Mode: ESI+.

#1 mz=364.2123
dominant: 289.144 [C17H21O4+ loss of C3H9NO], 141.055 [C7H9O3+], 142.058, 288.132. intermediate: 271.134 [C17H19O3+ loss of C3H11NO2], 184.106, 137.097 [C9H13O+], 183.102 [C10H15O3+ loss of C10H15NO2], 290.148, 166.095, 287.128 [C17H19O4+ loss of C3H11NO], 165.092 [C10H13O2+ loss of C10H17NO3], 285.147, 331.154, 143.059, 125.060 [C7H9O2+], 111.081 [C7H11O+], 109.102 [C8H13+].
Which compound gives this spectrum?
Ion C20H30NO5+, likely [M+NH4]+ of C20H26O5; structure open. Observed at 273 s.

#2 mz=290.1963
dominant: 169.086. intermediate: 127.075 [C7H11O2+ loss of C7H17NO3], 101.060 [C5H9O2+ loss of C9H19NO3], 167.107, 139.112 [C9H15O+ loss of C5H13NO4], 109.065 [C7H9O+ loss of C7H19NO4], 121.101 [C9H13+ loss of C5H15NO5], 97.065 [C6H9O+ loss of C8H19NO4], 113.060 [C6H9O2+ loss of C8H19NO3], 123.081, 227.128 [C12H19O4+ loss of C2H9NO], 95.085 [C7H11+ loss of C7H17NO5], 111.044 [C6H7O2+ loss of C8H21NO3], 185.118 [C10H17O3+ loss of C4H11NO2], 242.248, 209.118 [C12H17O3+ loss of C2H11NO2], 99.044 [C5H7O2+ loss of C9H21NO3], 59.050 [C3H7O+].
What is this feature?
Ion C14H28NO5+, likely [M+NH4]+ of C14H24O5; structure open. Observed at 275 s.

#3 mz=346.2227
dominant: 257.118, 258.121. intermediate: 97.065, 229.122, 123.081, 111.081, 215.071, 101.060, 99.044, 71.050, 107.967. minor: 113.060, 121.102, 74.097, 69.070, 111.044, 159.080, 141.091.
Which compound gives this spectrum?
Composition C17H32NO6+; not identified further. This scan alone may not settle the call. Some main peaks are unassigned, so the spectrum may be mixed. Observed at 280 s.

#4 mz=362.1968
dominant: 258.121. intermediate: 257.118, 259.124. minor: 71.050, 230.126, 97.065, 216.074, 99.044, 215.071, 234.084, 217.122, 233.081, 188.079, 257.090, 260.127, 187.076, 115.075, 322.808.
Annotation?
Composition C20H28NO5+; not identified further. This scan alone may not settle the call. Some main peaks are unassigned, so the spectrum may be mixed. Observed at 282 s.

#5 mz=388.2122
dominant: 301.144 [C18H21O4+ loss of C4H9NO]. intermediate: 151.039 [C8H7O3+], 302.148, 177.091 [C11H13O2+]. minor: 193.050, 259.097, 152.042, 80.892, 159.026, 99.096, 173.038, 212.974.
What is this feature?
Tentative composition C22H30NO5+. Observed at 283 s.

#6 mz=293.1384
dominant: 233.118 [C14H17O3+ loss of C2H4O2]. intermediate: 189.128 [C13H17O+ loss of C3H4O4], 147.081 [C10H11O+ loss of C6H10O4], 261.113 [C15H17O4+ loss of CH4O], 161.096 [C11H13O+ loss of C5H8O4], 163.076 [C10H11O2+ loss of C6H10O3], 234.121. minor: 97.065 [C6H9O+ loss of C10H12O4], 123.081, 121.065, 218.126, 293.137 [C16H21O5+ precursor], 205.123, 169.086, 109.065, 99.044, 191.071, 131.071.
What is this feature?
Ion C16H21O5+, likely [M+H]+ of C16H20O5; structure open. Observed at 284 s.

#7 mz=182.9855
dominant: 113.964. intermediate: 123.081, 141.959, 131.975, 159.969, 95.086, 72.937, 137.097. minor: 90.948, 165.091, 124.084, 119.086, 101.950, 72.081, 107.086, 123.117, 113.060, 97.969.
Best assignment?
Reads as iron adduct ion (FeC5H7N2O2+). Observed at 285 s.

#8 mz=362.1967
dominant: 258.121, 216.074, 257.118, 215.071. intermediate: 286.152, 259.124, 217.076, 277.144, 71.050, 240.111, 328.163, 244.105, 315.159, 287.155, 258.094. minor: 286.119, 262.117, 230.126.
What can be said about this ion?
Composition C20H28NO5+; not identified further. This scan alone may not settle the call. Some main peaks are unassigned, so the spectrum may be mixed. Observed at 286 s.

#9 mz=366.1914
dominant: 219.066 [C12H11O4+ loss of C7H17NO2], 247.061, 265.071 [C13H13O6+ loss of C6H15N]. intermediate: 237.076 [C12H13O5+ loss of C7H15NO], 261.113 [C15H17O4+ loss of C4H11NO2], 175.076 [C11H11O2+ loss of C8H17NO4], 221.081 [C12H13O4+ loss of C7H15NO2], 248.064, 266.075, 203.071 [C12H11O3+ loss of C7H17NO3], 220.069. minor: 307.118 [C16H19O6+ loss of C3H9N], 289.109, 229.051, 234.230, 59.951.
What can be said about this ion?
Ion C19H28NO6+, likely [M+NH4]+ of C19H24O6; structure open. Observed at 286 s.

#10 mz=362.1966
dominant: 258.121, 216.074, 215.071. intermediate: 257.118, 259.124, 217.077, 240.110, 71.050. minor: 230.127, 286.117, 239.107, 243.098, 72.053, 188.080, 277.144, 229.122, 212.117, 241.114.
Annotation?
Composition C20H28NO5+; not identified further. This scan alone may not settle the call. Some main peaks are unassigned, so the spectrum may be mixed. Observed at 287 s.

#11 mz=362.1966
dominant: 257.118 [C16H17O3+ loss of C4H11NO2], 215.071 [C13H11O3+ loss of C7H17NO2], 258.121. intermediate: 216.074, 71.049 [C4H7O+], 239.108. minor: 229.123 [C15H17O2+ loss of C5H11NO3], 259.123, 233.082, 285.114, 258.094, 199.077, 187.076, 211.112, 185.204, 295.785, 52.952.
What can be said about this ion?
Ion C20H28NO5+, likely [M+NH4]+ of C20H24O5; structure open. Observed at 288 s.
Chance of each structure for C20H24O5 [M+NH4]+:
- CC(C)=CCC(OC(=O)C(C)C)c1coc(-c2cc(O)ccc2O)c1 10%
- something else 90%

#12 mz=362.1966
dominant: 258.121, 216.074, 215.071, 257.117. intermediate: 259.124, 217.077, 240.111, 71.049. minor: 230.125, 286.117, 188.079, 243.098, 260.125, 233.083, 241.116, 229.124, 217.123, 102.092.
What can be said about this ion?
Composition C20H28NO5+; not identified further. This scan alone may not settle the call. Some main peaks are unassigned, so the spectrum may be mixed. Observed at 288 s.

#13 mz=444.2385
dominant: 312.172 [C20H24O3+•]. intermediate: 311.165 [C20H23O3+ loss of C5H11NO3], 313.176, 297.148 [C19H21O3+ loss of C6H13NO3], 391.193 [C25H27O4+ loss of 2 H2O + NH3], 241.123 [C16H17O2+], 285.149 [C18H21O3+ loss of C7H13NO3]. minor: 270.125, 409.200, 125.060, 269.117, 284.178, 287.130, 233.117, 241.144, 223.959, 123.080.
Identity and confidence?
Ion C25H34NO6+, likely [M+NH4]+ of C25H30O6; structure open. Observed at 290 s.

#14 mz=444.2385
dominant: 312.172 [C20H24O3+•], 313.176. intermediate: 311.165 [C20H23O3+ loss of C5H11NO3], 241.123 [C16H17O2+], 297.148 [C19H21O3+ loss of C6H13NO3], 285.149 [C18H21O3+ loss of C7H13NO3], 270.124, 391.190 [C25H27O4+ loss of 2 H2O + NH3]. minor: 269.117 [C17H17O3+ loss of C8H17NO3], 314.179, 330.182, 392.194, 286.152, 242.125, 409.201, 97.065, 298.153, 284.176.
What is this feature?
Ion C25H34NO6+, likely [M+NH4]+ of C25H30O6; structure open. Observed at 291 s.

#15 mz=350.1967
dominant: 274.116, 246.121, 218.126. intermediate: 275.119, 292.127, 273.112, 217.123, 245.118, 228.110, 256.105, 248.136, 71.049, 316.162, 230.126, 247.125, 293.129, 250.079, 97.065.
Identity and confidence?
Tentative composition C19H28NO5+. Some main peaks are unassigned, so the spectrum may be mixed. Observed at 291 s.

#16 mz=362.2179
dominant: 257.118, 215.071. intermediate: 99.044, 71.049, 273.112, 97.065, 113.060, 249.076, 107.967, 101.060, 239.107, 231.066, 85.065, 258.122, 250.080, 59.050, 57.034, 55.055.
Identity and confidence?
Composition C17H32NO7+; not identified further. This scan alone may not settle the call. Some main peaks are unassigned, so the spectrum may be mixed. Observed at 291 s.

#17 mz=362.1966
dominant: 233.081 [C13H13O4+ loss of C7H15NO], 215.071 [C13H11O3+ loss of C7H17NO2], 257.118 [C16H17O3+ loss of C4H11NO2]. intermediate: 303.123 [C17H19O5+ loss of C3H9N], 243.102 [C15H15O3+ loss of C5H13NO2], 247.097 [C14H15O4+ loss of C6H13NO], 289.109, 275.128 [C16H19O4+ loss of C4H9NO], 107.967, 71.050 [C4H7O+], 99.044 [C5H7O2+], 285.113 [C17H17O4+ loss of C3H11NO], 97.065 [C6H9O+], 261.112 [C15H17O4+ loss of C5H11NO], 111.081 [C7H11O+], 273.113 [C16H17O4+ loss of C4H11NO], 234.084, 258.121.
Best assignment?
Tentative composition C20H28NO5+. Observed at 295 s.

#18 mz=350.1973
dominant: 273.113 [C16H17O4+ loss of C3H11NO], 245.118 [C15H17O3+ loss of C4H11NO2], 291.123 [C16H19O5+ loss of C3H9N], 263.129 [C15H19O4+ loss of C4H9NO], 217.122 [C14H17O2+ loss of C5H11NO3]. intermediate: 203.107 [C13H15O2+ loss of C6H13NO3], 297.150 [C19H21O3+ loss of 2 H2O + NH3], 231.065, 235.133 [C14H19O3+ loss of C5H9NO2], 315.158, 231.102 [C14H15O3+ loss of C5H13NO2], 247.133 [C15H19O3+ loss of C4H9NO2], 125.060 [C7H9O2+], 305.177 [C18H25O4+ loss of CH3NO], 249.075, 97.065 [C6H9O+], 255.103 [C16H15O3+ loss of C3H13NO2], 169.086 [C9H13O3+ loss of C10H15NO2].
Which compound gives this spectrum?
Ion C19H28NO5+, likely [M+NH4]+ of C19H24O5; structure open. Observed at 295 s.

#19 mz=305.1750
dominant: 139.076 [C8H11O2+ loss of C10H14O2], 111.081 [C7H11O+ loss of C11H14O3], 263.128 [C15H19O4+ loss of C3H6]. intermediate: 169.087 [C9H13O3+ loss of C9H12O], 113.060 [C6H9O2+ loss of C12H16O2], 127.075 [C7H11O2+ loss of C11H14O2], 305.173 [C18H25O4+ precursor], 109.065 [C7H9O+ loss of C11H16O3], 245.118 [C15H17O3+ loss of C3H8O], 97.065 [C6H9O+], 101.060 [C5H9O2+], 277.179 [C17H25O3+ loss of CO], 115.076 [C6H11O2+ loss of C12H14O2], 123.081, 263.093, 139.113 [C9H15O+ loss of C9H10O3], 259.133 [C16H19O3+ loss of C2H6O], 221.081 [C12H13O4+ loss of C6H12].
Identity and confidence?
Tentative composition C18H25O4+. Observed at 298 s.

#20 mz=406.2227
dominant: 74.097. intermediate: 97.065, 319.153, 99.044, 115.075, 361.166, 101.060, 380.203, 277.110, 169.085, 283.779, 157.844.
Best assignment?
Small ions: 99.044 C5H7O2+, 74.097 C4H12N+. No formula scored well. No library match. Observed at 298 s.

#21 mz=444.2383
dominant: 312.172 [C20H24O3+•]. intermediate: 311.165 [C20H23O3+ loss of C5H11NO3], 270.125 [C17H18O3+•], 313.176, 269.117 [C17H17O3+ loss of C8H17NO3], 285.149 [C18H21O3+ loss of C7H13NO3], 297.149 [C19H21O3+ loss of C6H13NO3], 233.117 [C14H17O3+], 241.122 [C16H17O2+], 287.129 [C17H19O4+ loss of C8H15NO2], 391.190 [C25H27O4+ loss of 2 H2O + NH3]. minor: 367.155 [C22H23O5+ loss of C3H11NO], 288.137, 151.039, 330.184, 234.121, 294.163, 227.108.
Best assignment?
Ion C25H34NO6+, likely [M+NH4]+ of C25H30O6; structure open. Observed at 299 s.

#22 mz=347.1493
dominant: 284.295, 329.139 [C19H21O5+ loss of H2O], 217.086 [C13H13O3+ loss of C6H10O3], 317.176, 105.070 [C8H9+], 259.133 [C16H19O3+ loss of C3H4O3], 97.065 [C6H9O+], 285.298, 165.091 [C10H13O2+ loss of C9H10O4]. intermediate: 207.103 [C12H15O3+ loss of C7H8O3], 235.097 [C13H15O4+ loss of C6H8O2], 111.045 [C6H7O2+], 123.081, 215.071 [C13H11O3+ loss of C6H12O3], 225.076 [C11H13O5+ loss of C8H10O], 301.145 [C18H21O4+ loss of CH2O2], 209.081 [C11H13O4+ loss of C8H10O2], 217.122 [C14H17O2+ loss of C5H6O4].
What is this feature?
Ion C19H23O6+, likely [M+H]+ of C19H22O6; structure open. Observed at 304 s.
Chance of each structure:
- Abyssomicin C atrop, CC1CC(C)C(=O)C2=C3OC4C(C)CC3(OC2=O)C(C=CC1=O)C4O as [M+H]+ 6%
- COc1cc(O)c2c(c1)CCCC(O)C(O)C(=O)C=CCC(C)OC2=O as [M+H-H2O]+ 5%
- Dechlorogreensporone A, COc1cc(O)cc2c1C(=O)OC(C)CCC(=O)CCC=CC(=O)C2 as [M+H]+ 4%
- C=C(C)C1(O)OC2CC3(C)OC(=CC3=O)C(C)=CC3OC(=O)C1(C)C32 as [M+H]+ 3%
- something else 82%

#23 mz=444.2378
dominant: 288.136 [C17H20O4+•], 249.112 [C14H17O4+ loss of C11H17NO2], 287.128 [C17H19O4+ loss of C8H15NO2]. intermediate: 367.154 [C22H23O5+ loss of C3H11NO], 330.183 [C20H26O4+•], 312.173 [C20H24O3+•], 123.081, 139.076 [C8H11O2+], 97.065 [C6H9O+], 297.113 [C18H17O4+ loss of C7H17NO2], 273.113 [C16H17O4+ loss of C9H17NO2], 250.116, 193.087 [C11H13O3+], 123.042, 269.119 [C17H17O3+ loss of C8H17NO3], 111.081 [C7H11O+], 368.156, 259.136.
What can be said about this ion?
Ion C25H34NO6+, likely [M+NH4]+ of C25H30O6; structure open. This scan alone may not settle the call. Observed at 304 s.

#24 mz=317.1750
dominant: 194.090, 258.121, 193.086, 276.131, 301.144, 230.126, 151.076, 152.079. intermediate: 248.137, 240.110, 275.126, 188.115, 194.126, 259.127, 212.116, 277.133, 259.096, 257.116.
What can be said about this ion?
Composition C19H25O4+; not identified further. This scan alone may not settle the call. Some main peaks are unassigned, so the spectrum may be mixed. Observed at 305 s.

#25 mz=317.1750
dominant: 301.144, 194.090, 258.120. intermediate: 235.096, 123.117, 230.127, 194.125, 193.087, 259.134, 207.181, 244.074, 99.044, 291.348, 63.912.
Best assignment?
Composition C19H25O4+; not identified further. This scan alone may not settle the call. Observed at 306 s.

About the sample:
Species: Homo sapiens
Mass spectrometer: Q Exactive
Study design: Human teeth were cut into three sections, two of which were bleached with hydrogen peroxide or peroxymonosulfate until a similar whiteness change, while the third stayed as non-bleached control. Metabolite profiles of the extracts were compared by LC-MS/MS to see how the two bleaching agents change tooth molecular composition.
Treatment: peroxymonosulfate bleaching
Method: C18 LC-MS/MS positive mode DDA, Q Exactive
Material: tooth crown (enamel and dentin)
Title: phase 3 300 human teeth samples
MassIVE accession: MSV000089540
